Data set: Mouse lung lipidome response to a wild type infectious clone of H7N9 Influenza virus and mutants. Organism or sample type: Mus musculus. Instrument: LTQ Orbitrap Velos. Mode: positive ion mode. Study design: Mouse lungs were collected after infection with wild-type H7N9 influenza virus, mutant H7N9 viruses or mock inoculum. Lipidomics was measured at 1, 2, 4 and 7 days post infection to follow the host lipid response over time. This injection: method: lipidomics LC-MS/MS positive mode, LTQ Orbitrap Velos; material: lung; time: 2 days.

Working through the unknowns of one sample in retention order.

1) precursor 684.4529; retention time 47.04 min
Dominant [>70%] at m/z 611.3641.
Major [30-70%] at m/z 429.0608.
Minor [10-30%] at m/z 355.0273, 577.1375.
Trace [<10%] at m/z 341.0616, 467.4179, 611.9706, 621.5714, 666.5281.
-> Likely siloxane background ion. A better scan would help confirm this. (p = 0.93)

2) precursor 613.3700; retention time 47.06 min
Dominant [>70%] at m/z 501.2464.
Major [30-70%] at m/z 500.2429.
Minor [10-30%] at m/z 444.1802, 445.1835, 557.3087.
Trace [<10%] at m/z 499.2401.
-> Formula candidates: C36H53O8+ (86% of fragment height). Precursor loses C4H8 to 557.3087.

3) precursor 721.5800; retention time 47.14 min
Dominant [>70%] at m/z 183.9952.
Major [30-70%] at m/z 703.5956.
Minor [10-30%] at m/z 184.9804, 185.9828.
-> Tentative composition C39H82N2O7P+. A better scan would help confirm this.

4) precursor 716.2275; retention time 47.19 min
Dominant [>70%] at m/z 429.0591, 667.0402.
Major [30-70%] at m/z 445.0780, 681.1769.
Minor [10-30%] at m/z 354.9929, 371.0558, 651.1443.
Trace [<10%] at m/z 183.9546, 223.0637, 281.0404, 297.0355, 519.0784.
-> Likely siloxane background ion. A better scan would help confirm this. (p = 0.93)

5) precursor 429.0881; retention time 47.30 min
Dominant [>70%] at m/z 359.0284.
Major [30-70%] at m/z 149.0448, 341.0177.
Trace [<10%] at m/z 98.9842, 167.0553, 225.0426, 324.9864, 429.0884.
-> Likely siloxane background ion. (p = 0.95)

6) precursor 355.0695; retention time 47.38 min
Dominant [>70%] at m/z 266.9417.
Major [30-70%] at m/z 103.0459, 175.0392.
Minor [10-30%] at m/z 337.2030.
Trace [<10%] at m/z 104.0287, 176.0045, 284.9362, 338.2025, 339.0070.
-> Likely siloxane background ion. A better scan would help confirm this. (p = 0.93)

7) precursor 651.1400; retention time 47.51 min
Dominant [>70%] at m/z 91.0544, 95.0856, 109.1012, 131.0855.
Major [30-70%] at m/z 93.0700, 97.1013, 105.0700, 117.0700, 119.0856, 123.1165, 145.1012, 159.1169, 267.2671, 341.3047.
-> Fragments with one fitting formula: 159.1169 C12H15+, 145.1012 C11H13+, 131.0855 C10H11+, 123.1165 C9H15+, 119.0856 C9H11+, 117.0700 C9H9+, 109.1012 C8H13+, 105.0700 C8H9+, 97.1013 C7H13+, 95.0856 C7H11+, 93.0700 C7H9+, 91.0544 C7H7+. Commonly read as 91.0544 (benzyl or tropylium), though other structures fit.

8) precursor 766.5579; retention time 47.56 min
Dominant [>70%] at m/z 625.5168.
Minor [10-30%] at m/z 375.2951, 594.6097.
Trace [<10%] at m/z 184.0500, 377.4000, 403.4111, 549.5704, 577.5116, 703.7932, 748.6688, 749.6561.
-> Ion C40H81NO10P+, likely [M+NH4]+ of C40H77O10P; structure open. Likely class: Glycerophospholipids. (p = 0.79).
Peak assignments: 625.5168 = C34H74O7P+

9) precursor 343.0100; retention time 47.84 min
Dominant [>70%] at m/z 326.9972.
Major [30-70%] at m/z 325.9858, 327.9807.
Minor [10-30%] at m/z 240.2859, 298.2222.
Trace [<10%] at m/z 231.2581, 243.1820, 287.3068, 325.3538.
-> Likely inorganic or metal-containing ion. A better scan would help confirm this. (p = 0.78)

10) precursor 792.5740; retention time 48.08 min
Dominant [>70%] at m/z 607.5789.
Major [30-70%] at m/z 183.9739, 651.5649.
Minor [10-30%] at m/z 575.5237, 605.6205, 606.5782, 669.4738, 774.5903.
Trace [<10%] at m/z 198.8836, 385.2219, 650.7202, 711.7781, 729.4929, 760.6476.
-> Tentative composition C42H83NO10P+. Likely class: Glycerophospholipids. (p = 0.84).
Peak assignments: 385.2219 = C20H33O7+; 575.5237 = C34H71O6+; 605.6205 = C41H81O2+; 669.4738 = C34H70O10P+

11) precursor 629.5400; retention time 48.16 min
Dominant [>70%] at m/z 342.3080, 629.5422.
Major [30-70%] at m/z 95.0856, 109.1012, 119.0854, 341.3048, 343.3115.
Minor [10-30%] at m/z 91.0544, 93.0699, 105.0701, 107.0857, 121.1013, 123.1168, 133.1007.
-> Fragments with one fitting formula: 133.1007 C10H13+, 123.1168 C9H15+, 121.1013 C9H13+, 119.0854 C9H11+, 109.1012 C8H13+, 107.0857 C8H11+, 105.0701 C8H9+, 95.0856 C7H11+, 93.0699 C7H9+, 91.0544 C7H7+. Commonly read as 91.0544 (benzyl or tropylium), though other structures fit.

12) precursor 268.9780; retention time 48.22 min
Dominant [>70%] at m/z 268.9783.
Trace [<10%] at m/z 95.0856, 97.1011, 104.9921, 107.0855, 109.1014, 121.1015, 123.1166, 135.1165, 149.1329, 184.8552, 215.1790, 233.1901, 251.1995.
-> Unknown.

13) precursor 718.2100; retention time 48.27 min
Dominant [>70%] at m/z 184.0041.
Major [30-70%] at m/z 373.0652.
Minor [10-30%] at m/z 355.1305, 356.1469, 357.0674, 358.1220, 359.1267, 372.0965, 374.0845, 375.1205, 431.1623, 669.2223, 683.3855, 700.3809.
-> Formula candidates: C29H40N3O16S+ (77% of fragment height).

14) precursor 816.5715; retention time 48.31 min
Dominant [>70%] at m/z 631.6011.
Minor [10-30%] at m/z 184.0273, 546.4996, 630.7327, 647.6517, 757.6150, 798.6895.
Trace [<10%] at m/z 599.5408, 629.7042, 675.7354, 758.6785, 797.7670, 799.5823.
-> Tentatively the lipid PS 38:2 (C44H82NO10P, [M+H]+). A better scan would help confirm this. (p = 0.66).
Peak assignments: 546.4996 = C32H69NO3P+; 599.5408 = C40H71O3+; 631.6011 = C42H79O3+

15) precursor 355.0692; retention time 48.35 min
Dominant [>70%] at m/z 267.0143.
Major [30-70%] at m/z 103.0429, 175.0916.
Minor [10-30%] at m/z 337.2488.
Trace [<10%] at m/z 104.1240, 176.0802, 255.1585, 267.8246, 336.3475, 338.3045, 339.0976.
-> Likely siloxane background ion. A better scan would help confirm this. (p = 0.93)

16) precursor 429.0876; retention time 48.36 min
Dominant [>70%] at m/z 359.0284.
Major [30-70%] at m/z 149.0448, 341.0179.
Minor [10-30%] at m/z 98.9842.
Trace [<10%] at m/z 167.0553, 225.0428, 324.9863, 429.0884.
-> Likely siloxane background ion. (p = 0.95)

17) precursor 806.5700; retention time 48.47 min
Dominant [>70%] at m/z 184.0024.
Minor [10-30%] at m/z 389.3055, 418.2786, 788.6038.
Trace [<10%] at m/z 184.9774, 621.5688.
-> Likely the lipid PC 38:6 (C46H80NO8P, [M+H]+). Another ion of the same compound would help confirm this. (p = 0.80).
Peak assignments: 389.3055 = C25H41O3+

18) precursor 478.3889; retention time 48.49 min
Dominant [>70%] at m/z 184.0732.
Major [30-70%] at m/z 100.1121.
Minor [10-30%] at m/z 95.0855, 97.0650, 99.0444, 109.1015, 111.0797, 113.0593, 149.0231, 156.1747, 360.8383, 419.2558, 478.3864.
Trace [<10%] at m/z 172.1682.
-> Fragments with one fitting formula: 156.1747 C10H22N+, 109.1015 C8H13+, 100.1121 C6H14N+, 99.0444 C5H7O2+, 97.0650 C6H9O+, 95.0855 C7H11+.

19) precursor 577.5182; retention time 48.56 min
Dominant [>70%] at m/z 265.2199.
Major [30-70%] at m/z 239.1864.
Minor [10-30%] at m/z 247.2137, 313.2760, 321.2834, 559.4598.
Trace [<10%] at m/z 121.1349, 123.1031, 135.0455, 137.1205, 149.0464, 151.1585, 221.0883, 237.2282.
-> The ion is C37H69O4+. A better scan would help confirm this.

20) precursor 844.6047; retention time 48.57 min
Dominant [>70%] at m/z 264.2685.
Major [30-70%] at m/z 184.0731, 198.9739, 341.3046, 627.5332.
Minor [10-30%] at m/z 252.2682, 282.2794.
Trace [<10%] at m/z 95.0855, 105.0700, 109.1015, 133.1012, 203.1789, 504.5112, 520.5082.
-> Fragments with one fitting formula: 109.1015 C8H13+, 95.0855 C7H11+.

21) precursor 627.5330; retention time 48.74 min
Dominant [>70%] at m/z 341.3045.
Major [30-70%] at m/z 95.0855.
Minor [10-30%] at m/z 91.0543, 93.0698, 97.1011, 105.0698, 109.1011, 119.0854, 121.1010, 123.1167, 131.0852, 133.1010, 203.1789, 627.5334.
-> Tentative composition C41H71O4+.
Peak assignments: 91.0543 = C7H7+; 93.0698 = C7H9+; 95.0855 = C7H11+; 97.1011 = C7H13+; 105.0698 = C8H9+; 109.1011 = C8H13+; 119.0854 = C9H11+; 121.1010 = C9H13+; 123.1167 = C9H15+; 131.0852 = C10H11+; 133.1010 = C10H13+; 203.1789 = C15H23+; 341.3045 = C21H41O3+; 627.5334 = C41H71O4+ precursor

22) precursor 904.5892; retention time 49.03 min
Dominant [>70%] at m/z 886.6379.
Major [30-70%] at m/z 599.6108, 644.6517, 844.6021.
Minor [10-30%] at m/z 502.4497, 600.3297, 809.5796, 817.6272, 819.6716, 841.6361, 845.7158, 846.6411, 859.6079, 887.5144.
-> Tentative composition C47H87NO13P+.

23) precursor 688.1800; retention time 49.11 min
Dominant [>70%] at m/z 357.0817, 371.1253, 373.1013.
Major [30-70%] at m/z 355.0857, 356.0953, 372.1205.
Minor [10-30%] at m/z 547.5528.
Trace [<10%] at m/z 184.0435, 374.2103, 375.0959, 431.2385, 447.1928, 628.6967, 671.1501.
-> Likely siloxane background ion. A better scan would help confirm this. (p = 0.93)

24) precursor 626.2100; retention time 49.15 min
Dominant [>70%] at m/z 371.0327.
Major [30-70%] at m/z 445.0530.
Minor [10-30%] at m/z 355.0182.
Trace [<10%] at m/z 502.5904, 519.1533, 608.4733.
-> Likely siloxane background ion. A better scan would help confirm this. (p = 0.93)

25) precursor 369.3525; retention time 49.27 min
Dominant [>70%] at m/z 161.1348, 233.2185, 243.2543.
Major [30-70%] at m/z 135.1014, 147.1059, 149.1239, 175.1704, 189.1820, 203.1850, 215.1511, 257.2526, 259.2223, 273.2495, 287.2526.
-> The ion is C27H45+. A better scan would help confirm this. Some main peaks are unassigned, so the spectrum may be mixed.

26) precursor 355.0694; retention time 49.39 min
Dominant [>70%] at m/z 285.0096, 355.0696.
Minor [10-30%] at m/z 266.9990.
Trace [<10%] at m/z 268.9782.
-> Likely siloxane background ion. (p = 0.95)

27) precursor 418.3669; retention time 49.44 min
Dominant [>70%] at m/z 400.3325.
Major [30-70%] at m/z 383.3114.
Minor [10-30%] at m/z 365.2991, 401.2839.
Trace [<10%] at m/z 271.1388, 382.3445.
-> The ion is C27H48NO2+. Likely class: Steroids and steroid derivatives. A better scan would help confirm this. (p = 0.98).
Peak assignments: 400.3325 = C27H44O2+•

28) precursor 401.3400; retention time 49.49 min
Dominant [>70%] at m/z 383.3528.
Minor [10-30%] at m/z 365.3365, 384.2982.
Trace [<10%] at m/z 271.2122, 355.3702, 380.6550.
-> The ion is C27H45O2+. A better scan would help confirm this. Some main peaks are unassigned, so the spectrum may be mixed.

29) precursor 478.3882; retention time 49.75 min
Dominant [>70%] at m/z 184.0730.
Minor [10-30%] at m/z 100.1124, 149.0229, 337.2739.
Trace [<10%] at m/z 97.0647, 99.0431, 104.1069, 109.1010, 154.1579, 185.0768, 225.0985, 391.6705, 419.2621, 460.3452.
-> Fragments with one fitting formula: 109.1010 C8H13+, 104.1069 C5H14NO+, 100.1124 C6H14N+.
